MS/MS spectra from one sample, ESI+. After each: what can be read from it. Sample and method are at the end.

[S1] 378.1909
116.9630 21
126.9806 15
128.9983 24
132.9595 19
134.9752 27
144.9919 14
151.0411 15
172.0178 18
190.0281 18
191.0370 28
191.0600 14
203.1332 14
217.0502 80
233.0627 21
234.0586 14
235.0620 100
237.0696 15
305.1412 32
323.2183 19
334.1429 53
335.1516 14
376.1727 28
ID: Best ion formula, uncertain: C20H28NO6+. RT = 2.9 min

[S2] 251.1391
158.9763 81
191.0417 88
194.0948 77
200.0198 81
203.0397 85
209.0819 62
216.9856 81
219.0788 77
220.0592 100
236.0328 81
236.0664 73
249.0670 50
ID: Best ion formula, uncertain: C13H19N2O3+. This scan alone may not settle the call. RT = 2.3 min

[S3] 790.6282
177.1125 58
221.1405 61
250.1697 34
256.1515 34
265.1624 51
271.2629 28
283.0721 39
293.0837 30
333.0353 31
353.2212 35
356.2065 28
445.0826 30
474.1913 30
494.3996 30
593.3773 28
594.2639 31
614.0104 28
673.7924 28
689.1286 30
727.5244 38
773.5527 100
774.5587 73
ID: Best ion formula, uncertain: C44H89NO8P+. This scan alone may not settle the call. RT = 6.8 min

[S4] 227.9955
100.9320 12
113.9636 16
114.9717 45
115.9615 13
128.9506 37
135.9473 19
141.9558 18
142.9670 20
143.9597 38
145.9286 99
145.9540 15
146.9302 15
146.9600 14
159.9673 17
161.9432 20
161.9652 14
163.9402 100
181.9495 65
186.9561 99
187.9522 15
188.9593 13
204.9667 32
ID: Reads as inorganic or metal-containing ion. This scan alone may not settle the call. RT = 0.8 min

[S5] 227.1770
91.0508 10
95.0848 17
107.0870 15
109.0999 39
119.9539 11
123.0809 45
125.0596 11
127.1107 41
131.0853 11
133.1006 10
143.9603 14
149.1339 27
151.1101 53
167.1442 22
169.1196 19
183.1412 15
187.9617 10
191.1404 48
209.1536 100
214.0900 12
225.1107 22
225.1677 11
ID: Best ion formula, uncertain: C12H23N2O2+. This scan alone may not settle the call. RT = 2.9 min

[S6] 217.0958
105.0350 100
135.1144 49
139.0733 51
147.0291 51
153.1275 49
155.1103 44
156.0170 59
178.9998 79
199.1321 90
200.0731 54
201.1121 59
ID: Best ion formula, uncertain: C10H14N2NaO2+. This ion alone may not settle the call. RT = 3.9 min

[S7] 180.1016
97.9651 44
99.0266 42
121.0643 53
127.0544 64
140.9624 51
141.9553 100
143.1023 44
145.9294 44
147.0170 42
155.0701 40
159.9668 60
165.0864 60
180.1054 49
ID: Best ion formula, uncertain: C10H14NO2+. This ion alone may not settle the call. Some main peaks are unassigned, so the spectrum may be mixed. RT = 1.7 min

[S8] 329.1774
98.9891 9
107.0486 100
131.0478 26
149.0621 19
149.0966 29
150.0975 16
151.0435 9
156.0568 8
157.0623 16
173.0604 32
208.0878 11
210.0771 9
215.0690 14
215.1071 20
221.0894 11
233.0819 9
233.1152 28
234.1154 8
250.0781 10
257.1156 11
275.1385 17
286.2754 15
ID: Best ion formula, uncertain: C20H25O4+. RT = 2.6 min.
Possible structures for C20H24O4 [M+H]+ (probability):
  Sobetirome, Cc1cc(OCC(=O)O)cc(C)c1Cc1ccc(O)c(C(C)C)c1 (0.26)
  not listed (0.74)
Annotated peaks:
  107.0486 = C7H7O+
  131.0478 = C9H7O+
  149.0966 = C10H13O+
  157.0623 = C11H9O+
  173.0604 = C11H9O2+
  215.0690 = C13H11O3+
  215.1071 = C14H15O2+
  233.0819 = C13H13O4+
  233.1152 = C14H17O3+
  257.1156 = C16H17O3+
  275.1385 = C20H19O+

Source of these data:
Species: Homo sapiens
Acquired on: maXis
Study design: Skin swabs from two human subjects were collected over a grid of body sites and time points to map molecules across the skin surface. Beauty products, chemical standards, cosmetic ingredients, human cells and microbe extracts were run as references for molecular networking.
Material: skin swab
Dataset: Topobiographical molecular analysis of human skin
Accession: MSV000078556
